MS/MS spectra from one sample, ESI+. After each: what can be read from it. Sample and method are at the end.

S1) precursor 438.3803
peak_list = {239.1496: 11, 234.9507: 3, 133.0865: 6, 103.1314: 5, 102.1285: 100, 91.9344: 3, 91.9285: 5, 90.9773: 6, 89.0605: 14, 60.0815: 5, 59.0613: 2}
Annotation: Tentative composition C23H52NO6+. Class: Organooxygen compounds. tR 488 s.
Peak assignments: 239.1496 C10H23O6+

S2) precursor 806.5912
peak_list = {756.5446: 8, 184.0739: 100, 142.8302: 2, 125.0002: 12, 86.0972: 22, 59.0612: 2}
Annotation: Tentatively the lipid PC 35:1;O2 (C43H84NO10P, [M+H]+). tR 468 s.
Peak assignments: 125.0002 C2H6O4P+; 86.0972 C5H12N+

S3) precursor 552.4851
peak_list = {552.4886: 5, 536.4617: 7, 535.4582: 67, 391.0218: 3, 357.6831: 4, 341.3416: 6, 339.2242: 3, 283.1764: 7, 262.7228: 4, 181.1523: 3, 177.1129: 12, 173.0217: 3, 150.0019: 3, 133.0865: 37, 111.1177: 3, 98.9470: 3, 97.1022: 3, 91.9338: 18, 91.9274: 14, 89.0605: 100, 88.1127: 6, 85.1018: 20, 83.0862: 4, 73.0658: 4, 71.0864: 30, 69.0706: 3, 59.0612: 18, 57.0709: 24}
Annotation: Tentatively CCCCCCCCCCCCCCCCCCOCCOCCOCCOCCOCCOCCO or a related isomer (C30H62O7, [M+NH4]+). Class: Organooxygen compounds. tR 475 s.
Chance of each structure for C30H62O7 [M+NH4]+: CCCCCCCCCCCCCCCCCCOCCOCCOCCOCCOCCOCCO, p=0.63; none of these, p=0.37
Peak assignments: 552.4886 C30H66NO7+ precursor; 535.4582 C30H63O7+ (loss of NH3); 283.1764 C12H27O7+; 85.1018 C6H13+; 71.0864 C5H11+; 57.0709 C4H9+

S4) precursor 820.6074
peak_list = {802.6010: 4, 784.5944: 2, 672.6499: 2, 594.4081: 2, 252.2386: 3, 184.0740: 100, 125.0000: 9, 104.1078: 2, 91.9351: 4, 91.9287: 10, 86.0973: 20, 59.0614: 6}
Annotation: Fragments with one fitting formula: 86.0973 C5H12N+, 59.0614 C2H7N2+. tR 480 s.

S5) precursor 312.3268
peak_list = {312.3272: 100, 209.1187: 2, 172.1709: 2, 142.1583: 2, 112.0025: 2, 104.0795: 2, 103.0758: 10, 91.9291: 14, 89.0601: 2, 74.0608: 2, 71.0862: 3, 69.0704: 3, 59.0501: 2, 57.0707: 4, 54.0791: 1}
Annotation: Tentative composition C20H42NO+. This scan alone may not settle the call. tR 481 s.

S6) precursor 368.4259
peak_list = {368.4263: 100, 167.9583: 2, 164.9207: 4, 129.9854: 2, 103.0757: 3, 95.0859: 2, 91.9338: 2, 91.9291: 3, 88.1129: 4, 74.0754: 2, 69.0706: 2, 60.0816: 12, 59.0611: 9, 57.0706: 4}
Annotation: Ion C25H54N+, likely [M]+ of C25H54N; structure open. tR 470 s.

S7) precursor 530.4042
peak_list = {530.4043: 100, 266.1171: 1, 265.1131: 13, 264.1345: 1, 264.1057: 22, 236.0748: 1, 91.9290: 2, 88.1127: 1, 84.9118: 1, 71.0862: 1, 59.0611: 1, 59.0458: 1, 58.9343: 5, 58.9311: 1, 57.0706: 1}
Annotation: Fragments with one fitting formula: 88.1127 C5H14N+, 71.0862 C5H11+, 59.0611 C2H7N2+. tR 471 s.

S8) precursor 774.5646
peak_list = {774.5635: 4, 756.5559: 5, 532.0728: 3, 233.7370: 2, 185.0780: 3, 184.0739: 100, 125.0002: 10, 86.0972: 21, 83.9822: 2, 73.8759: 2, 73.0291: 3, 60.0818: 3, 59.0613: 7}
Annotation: Ion C42H81NO9P+, likely [M+H]+ of C42H80NO9P; structure open. Class: Glycerophospholipids. tR 463 s.
Peak assignments: 774.5635 C42H81NO9P+ precursor; 756.5559 C42H79NO8P+ (loss of H2O); 125.0002 C2H6O4P+; 86.0972 C5H12N+

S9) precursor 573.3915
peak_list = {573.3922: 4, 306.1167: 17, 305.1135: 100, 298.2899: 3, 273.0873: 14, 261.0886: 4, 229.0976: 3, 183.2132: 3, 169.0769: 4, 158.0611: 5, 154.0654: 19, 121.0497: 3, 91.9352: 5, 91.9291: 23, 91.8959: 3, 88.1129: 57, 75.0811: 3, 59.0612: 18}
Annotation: Fragments with one fitting formula: 88.1129 C5H14N+, 59.0612 C2H7N2+. Tentative formulas, best first: C33H53N2O6+ (85% of fragment height). tR 481 s.

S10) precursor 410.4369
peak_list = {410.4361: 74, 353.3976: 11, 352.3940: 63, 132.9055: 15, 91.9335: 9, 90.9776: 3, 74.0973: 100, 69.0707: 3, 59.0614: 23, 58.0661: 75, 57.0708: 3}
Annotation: Tentative formulas, best first: C27H56NO+ (64% of fragment height). The first would be C27H55NO as [M+H]+. If C27H56NO+: fragment formulas: 352.3940 C24H50N+, 74.0973 C4H12N+, 58.0661 C3H8N+. tR 487 s.

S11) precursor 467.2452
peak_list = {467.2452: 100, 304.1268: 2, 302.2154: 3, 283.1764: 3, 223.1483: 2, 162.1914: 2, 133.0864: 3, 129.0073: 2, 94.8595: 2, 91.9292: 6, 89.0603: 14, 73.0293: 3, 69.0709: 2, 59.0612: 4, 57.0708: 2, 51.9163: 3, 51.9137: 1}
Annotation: Fragments with one fitting formula: 89.0603 C4H9O2+, 73.0293 C3H5O2+, 69.0709 C5H9+, 59.0612 C2H7N2+, 57.0708 C4H9+. tR 470 s.

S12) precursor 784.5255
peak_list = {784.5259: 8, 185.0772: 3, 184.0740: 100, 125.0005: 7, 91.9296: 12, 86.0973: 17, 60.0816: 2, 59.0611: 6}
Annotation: Fragments with one fitting formula: 86.0973 C5H12N+, 59.0611 C2H7N2+. tR 469 s.

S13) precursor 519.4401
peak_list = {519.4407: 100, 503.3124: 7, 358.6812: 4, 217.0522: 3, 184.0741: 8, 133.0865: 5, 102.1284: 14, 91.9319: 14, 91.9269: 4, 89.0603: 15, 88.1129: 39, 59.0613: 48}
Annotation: Composition C31H60NaO4+; not identified further. This ion alone may not settle the call. tR 479 s.

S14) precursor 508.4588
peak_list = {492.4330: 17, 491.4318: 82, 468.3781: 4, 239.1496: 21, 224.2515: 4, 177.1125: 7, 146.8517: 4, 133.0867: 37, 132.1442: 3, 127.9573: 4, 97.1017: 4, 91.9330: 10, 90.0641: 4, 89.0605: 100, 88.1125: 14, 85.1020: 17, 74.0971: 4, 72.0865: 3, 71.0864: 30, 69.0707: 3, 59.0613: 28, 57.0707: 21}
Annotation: Ion C28H62NO6+, likely [M+NH4]+ of C28H58O6; structure open. Class: Organooxygen compounds. tR 488 s.
Chance of each structure for C28H58O6 [M+NH4]+: 2-[2-[2-[2-(2-octadecoxyethoxy)ethoxy]ethoxy]ethoxy]ethanol, CCCCCCCCCCCCCCCCCCOCCOCCOCCOCCOCCO, p=0.49; none of these, p=0.51
Peak assignments: 491.4318 C28H59O6+ (loss of NH3); 239.1496 C10H23O6+; 97.1017 C7H13+; 85.1020 C6H13+; 71.0864 C5H11+; 57.0707 C4H9+

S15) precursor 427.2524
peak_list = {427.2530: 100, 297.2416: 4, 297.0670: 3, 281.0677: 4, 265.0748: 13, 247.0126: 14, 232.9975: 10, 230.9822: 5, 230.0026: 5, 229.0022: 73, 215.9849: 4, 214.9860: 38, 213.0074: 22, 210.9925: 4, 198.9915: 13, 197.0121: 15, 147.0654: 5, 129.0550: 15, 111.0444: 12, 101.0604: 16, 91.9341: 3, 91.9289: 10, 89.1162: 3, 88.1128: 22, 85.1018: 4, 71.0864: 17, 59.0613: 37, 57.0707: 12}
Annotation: Fragments with one fitting formula: 88.1128 C5H14N+, 85.1018 C6H13+, 71.0864 C5H11+, 59.0613 C2H7N2+, 57.0707 C4H9+. tR 472 s.

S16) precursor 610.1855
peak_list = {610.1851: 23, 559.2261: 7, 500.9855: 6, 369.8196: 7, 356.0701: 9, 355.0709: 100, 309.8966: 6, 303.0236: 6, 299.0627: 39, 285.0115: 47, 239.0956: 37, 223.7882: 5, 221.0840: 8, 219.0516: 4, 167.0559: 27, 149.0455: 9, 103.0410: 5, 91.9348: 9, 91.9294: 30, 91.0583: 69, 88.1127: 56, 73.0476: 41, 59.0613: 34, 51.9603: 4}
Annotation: Reads as siloxane background ion. tR 477 s.

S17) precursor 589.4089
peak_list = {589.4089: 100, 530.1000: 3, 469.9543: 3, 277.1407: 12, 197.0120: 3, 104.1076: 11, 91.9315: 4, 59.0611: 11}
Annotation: Tentative composition C33H58NaO7+. This ion alone may not settle the call. tR 466 s.

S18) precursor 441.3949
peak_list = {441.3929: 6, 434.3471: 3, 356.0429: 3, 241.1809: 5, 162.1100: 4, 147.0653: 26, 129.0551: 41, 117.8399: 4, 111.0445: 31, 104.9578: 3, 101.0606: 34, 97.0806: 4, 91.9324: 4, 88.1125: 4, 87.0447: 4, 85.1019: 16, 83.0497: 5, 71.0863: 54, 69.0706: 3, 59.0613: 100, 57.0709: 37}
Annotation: Ion C27H53O4+, likely [M+H]+ of C27H52O4; structure open. Class: Fatty Acyls. tR 474 s.
Chance of each structure for C27H52O4 [M+H]+: CCCCCCCCCCCCCOC(=O)CCCCC(=O)OCCCCCCCC (in silico), p=0.14; none of these, p=0.86
Peak assignments: 441.3929 C27H53O4+ precursor; 241.1809 C14H25O3+; 147.0653 C6H11O4+; 129.0551 C6H9O3+; 111.0445 C6H7O2+; 101.0606 C5H9O2+; 87.0447 C4H7O2+; 85.1019 C6H13+; 83.0497 C5H7O+; 71.0863 C5H11+; 57.0709 C4H9+

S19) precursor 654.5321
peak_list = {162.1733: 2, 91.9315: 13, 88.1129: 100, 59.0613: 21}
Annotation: Fragments with one fitting formula: 88.1129 C5H14N+, 59.0613 C2H7N2+. tR 471 s.

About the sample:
Sample origin: Homo sapiens
Mass spectrometer: Q-Exactive
Preparation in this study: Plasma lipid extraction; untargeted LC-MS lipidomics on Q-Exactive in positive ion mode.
Material: plasma
Clinical group: early-stage lung cancer
Method: positive mode LC-MS, Q-Exactive
Project: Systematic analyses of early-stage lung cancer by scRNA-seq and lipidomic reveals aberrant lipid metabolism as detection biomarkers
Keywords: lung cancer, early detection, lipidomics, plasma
